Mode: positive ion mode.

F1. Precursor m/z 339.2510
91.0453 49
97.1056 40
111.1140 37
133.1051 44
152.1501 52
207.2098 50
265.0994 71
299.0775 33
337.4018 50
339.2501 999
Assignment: Ion formula probably C18H36NaO4+. This scan alone may not settle the call. tR 7.1 min.

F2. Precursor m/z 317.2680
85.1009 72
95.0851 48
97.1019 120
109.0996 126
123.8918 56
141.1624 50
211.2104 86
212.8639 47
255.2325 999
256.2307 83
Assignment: Tentatively 2-(2-hydroxyethoxy)ethyl tetradecanoate, CCCCCCCCCCCCCC(=O)OCCOCCO or a related isomer (C18H36O4, [M+H]+). Class: Fatty Acyls. This scan alone may not settle the call. (p = 0.70). tR 7.1 min.
Assigned peaks: 85.1009: C6H13+; 95.0851: C7H11+; 97.1019: C7H13+; 255.2325: C16H31O2+ (loss of C2H6O2)
Possible structures for C18H36O4 [M+H]+ (probability): 2-(2-hydroxyethoxy)ethyl tetradecanoate, CCCCCCCCCCCCCC(=O)OCCOCCO, p=0.70; other, p=0.30

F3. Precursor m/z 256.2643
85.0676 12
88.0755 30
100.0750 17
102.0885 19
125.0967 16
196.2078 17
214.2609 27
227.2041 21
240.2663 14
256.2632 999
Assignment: Composition C16H34NO+; not identified further. This scan alone may not settle the call. tR 7.1 min.

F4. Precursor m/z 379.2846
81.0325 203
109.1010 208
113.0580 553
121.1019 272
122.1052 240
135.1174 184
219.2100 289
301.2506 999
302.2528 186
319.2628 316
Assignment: Ion C23H39O4+, likely [M+H]+ of C23H38O4; structure open. (p = 0.80). tR 7.2 min.
Assigned peaks: 81.0325: C5H5O+; 109.1010: C8H13+; 121.1019: C9H13+; 135.1174: C10H15+; 219.2100: C16H27+; 301.2506: C21H33O+ (loss of C2H6O3); 319.2628: C21H35O2+ (loss of C2H4O2)
Possible structures for C23H38O4 [M+H]+ (probability): Persenone A, CCCCCC=CCC=CCCCCCC=CC(=O)CC(O)COC(C)=O, p=0.51; other, p=0.49

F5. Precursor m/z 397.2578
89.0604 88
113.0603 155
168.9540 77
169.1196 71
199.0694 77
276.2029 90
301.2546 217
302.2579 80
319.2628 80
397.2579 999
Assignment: Low-mass fragments fit 113.0603 C6H9O2+, 89.0604 C4H9O2+. Often a marker: 89.0604 (polyethylene glycol unit); isomers are possible. tR 7.2 min.

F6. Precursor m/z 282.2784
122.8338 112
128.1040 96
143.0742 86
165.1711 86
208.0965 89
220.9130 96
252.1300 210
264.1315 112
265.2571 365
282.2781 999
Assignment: Composition C18H36NO+; not identified further. This scan alone may not settle the call. tR 7.2 min.

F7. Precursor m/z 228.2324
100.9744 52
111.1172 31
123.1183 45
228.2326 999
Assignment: Ion formula probably C14H30NO+. tR 7.3 min.

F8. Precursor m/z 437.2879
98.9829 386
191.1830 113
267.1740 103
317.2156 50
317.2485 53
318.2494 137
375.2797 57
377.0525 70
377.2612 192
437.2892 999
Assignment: Ion formula probably C25H41O6+. This scan alone may not settle the call. tR 7.3 min.

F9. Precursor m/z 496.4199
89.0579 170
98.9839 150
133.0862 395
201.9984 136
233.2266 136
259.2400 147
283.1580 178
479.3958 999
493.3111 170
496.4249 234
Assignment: Ion formula probably C26H58NO7+. (p = 0.58). tR 7.3 min.
Assigned peaks: 233.2266: C17H29+; 259.2400: C19H31+; 479.3958: C26H55O7+ (loss of NH3); 496.4249: C26H58NO7+ (precursor)
Possible structures for C26H54O7 [M+NH4]+ (probability): 3,6,9,12,15,18-Hexaoxadotriacontan-1-ol, CCCCCCCCCCCCCCOCCOCCOCCOCCOCCOCCO, p=0.19; other, p=0.81

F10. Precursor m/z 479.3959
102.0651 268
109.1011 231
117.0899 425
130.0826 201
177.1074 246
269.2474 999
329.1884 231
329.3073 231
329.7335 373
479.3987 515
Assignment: Ion formula probably C26H55O7+. This scan alone may not settle the call. tR 7.3 min.

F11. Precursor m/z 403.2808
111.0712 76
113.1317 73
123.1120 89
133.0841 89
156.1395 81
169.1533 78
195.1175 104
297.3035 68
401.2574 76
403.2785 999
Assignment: Ion formula probably C23H40NaO4+. This ion alone may not settle the call. tR 7.4 min.

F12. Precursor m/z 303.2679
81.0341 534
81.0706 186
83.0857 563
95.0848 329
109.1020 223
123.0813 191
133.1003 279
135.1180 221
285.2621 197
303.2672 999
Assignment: Ion formula probably C21H35O+. (p = 0.86). tR 7.4 min.
Assigned peaks: 81.0341: C5H5O+; 81.0706: C6H9+; 83.0857: C6H11+; 95.0848: C7H11+; 303.2672: C21H35O+ (precursor)
Possible structures for C21H34O [M+H]+ (probability): CC(=O)C1CCC2(C)C(CCC3C4CCCC4(C)CCC32)C1, p=0.04; CC=C1CCC2C3CCC4CC(O)CCC4(C)C3CCC12C, p=0.04; 3beta-Hydroxypregn-5-ene, CCC1CCC2C3CC=C4CC(O)CCC4(C)C3CCC12C, p=0.03; other, p=0.89

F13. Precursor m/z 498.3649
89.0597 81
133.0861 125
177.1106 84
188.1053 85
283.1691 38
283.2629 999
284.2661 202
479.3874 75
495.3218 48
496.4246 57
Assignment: Low-mass fragments fit 89.0597 C4H9O2+. tR 7.4 min.

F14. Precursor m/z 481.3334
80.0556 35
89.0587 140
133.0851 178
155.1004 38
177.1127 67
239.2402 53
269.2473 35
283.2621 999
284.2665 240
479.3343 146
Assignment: Ion formula probably C24H49O9+. (p = 0.51). tR 7.4 min.
Assigned peaks: 89.0587: C4H9O2+; 283.2621: C18H35O2+

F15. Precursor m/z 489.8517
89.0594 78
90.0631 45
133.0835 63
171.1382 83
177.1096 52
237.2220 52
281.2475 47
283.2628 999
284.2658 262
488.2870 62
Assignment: Low-mass fragments fit 171.1382 C10H19O2+, 89.0594 C4H9O2+. tR 7.4 min.

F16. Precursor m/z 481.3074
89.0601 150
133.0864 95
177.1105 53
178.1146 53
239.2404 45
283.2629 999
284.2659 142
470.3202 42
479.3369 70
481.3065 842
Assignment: Ion formula probably C29H46KO3+. This ion alone may not settle the call. (p = 0.64). tR 7.4 min.
Assigned peaks: 283.2629: C18H35O2+; 481.3065: C29H46KO3+ (precursor)

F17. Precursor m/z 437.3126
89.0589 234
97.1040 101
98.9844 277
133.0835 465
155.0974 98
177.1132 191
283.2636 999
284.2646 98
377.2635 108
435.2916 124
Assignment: Ion formula probably C22H45O8+. This scan alone may not settle the call. tR 7.4 min.

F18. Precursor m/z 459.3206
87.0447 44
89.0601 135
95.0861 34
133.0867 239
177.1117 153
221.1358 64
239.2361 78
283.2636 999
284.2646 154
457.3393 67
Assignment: Low-mass fragments fit 89.0601 C4H9O2+. tR 7.5 min.

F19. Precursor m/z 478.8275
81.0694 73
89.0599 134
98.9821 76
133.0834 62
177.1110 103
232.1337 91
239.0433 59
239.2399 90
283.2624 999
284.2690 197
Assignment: Low-mass fragments fit 89.0599 C4H9O2+, 81.0694 C6H9+. tR 7.5 min.

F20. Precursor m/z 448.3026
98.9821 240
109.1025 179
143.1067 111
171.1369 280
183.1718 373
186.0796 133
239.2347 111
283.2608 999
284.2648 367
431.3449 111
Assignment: Ion formula probably C26H42NO5+. This scan alone may not settle the call. tR 7.5 min.

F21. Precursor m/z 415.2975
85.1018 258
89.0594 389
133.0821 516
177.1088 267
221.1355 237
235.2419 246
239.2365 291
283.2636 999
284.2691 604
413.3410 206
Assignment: Low-mass fragments fit 89.0594 C4H9O2+, 85.1018 C6H13+. Often a marker: 89.0594 (polyethylene glycol unit); isomers are possible. tR 7.5 min.

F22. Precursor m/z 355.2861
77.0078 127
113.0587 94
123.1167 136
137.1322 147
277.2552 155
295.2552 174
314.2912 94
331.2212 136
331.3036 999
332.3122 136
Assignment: Composition C21H39O4+; not identified further. This scan alone may not settle the call. Much of the strong signal is not assigned to this ion. tR 7.5 min.

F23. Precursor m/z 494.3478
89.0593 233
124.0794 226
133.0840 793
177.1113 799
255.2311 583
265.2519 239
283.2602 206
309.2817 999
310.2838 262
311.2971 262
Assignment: Ion formula probably C28H48NO6+. This scan alone may not settle the call. tR 7.5 min.

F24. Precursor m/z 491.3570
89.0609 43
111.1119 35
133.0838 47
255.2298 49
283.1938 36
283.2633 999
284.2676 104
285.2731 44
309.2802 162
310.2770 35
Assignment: Tentatively CCCCCCCCCCCCCCCC(=O)OCCOCCOCCOCCOCC(=O)O or a related isomer (C26H50O8, [M+H]+). This scan alone may not settle the call. (p = 0.67). tR 7.5 min.
Assigned peaks: 255.2298: C16H31O2+; 283.2633: C18H35O2+
Possible structures for C26H50O8 [M+H]+ (probability): CCCCCCCCCCCCCCCC(=O)OCCOCCOCCOCCOCC(=O)O, p=0.67; other, p=0.33

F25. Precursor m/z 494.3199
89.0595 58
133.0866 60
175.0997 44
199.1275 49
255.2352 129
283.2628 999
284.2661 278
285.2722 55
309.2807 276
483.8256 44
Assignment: Low-mass fragments fit 89.0595 C4H9O2+. tR 7.5 min.

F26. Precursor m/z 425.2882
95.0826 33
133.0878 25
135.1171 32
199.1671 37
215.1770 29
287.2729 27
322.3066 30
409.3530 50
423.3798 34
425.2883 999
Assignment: Ion formula probably C22H42NaO6+. This scan alone may not settle the call. tR 7.5 min.

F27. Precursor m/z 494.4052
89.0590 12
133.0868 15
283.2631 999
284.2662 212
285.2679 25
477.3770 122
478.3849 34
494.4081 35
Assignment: Composition C26H56NO7+; not identified further. Much of the strong signal is not assigned to this ion. tR 7.6 min.

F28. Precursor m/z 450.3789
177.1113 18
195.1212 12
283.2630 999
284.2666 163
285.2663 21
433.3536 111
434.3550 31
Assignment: Composition C24H52NO6+; not identified further. Much of the strong signal is not assigned to this ion. tR 7.7 min.

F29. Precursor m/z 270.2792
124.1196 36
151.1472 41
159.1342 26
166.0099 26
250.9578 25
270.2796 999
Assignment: Ion formula probably C17H36NO+. tR 7.7 min.

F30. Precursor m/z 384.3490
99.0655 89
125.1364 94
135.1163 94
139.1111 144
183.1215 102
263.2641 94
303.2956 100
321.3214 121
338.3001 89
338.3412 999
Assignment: Composition C23H46NO3+; not identified further. This scan alone may not settle the call. (p = 0.96). tR 7.7 min.
Assigned peaks: 135.1163: C10H15+; 139.1111: C9H15O+; 338.3412: C22H44NO+ (loss of CH2O2)

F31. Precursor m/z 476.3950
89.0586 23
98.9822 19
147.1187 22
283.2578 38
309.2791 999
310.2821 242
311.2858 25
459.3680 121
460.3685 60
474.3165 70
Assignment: Composition C26H54NO6+; not identified further. Much of the strong signal is not assigned to this ion. tR 7.8 min.

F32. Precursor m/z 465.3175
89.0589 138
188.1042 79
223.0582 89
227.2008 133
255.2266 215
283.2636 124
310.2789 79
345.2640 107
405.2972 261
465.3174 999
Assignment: Ion formula probably C25H46NaO6+. This scan alone may not settle the call. tR 7.8 min.

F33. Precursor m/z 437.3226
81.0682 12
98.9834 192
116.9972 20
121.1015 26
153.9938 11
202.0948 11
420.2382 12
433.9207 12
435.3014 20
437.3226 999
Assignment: Ion formula probably C24H46NaO5+. This ion alone may not settle the call. (p = 0.58). tR 7.8 min.
Assigned peaks: 121.1015: C9H13+; 437.3226: C24H46NaO5+ (precursor)

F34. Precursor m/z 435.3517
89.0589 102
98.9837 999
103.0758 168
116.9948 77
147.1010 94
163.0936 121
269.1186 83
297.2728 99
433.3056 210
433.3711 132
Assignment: Low-mass fragments fit 103.0758 C5H11O2+, 89.0589 C4H9O2+. tR 7.9 min.

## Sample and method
Source: Homo sapiens
Acquired on: maXis impact HD
Preparation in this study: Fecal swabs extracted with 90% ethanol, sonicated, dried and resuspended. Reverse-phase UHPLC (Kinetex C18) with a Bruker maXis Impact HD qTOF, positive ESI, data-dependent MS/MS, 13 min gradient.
Extract: 90% ethanol-water
Method: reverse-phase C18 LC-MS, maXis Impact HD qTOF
Material: stool (fecal swab)
Data set: American Gut Phase 1 - Metabolomics
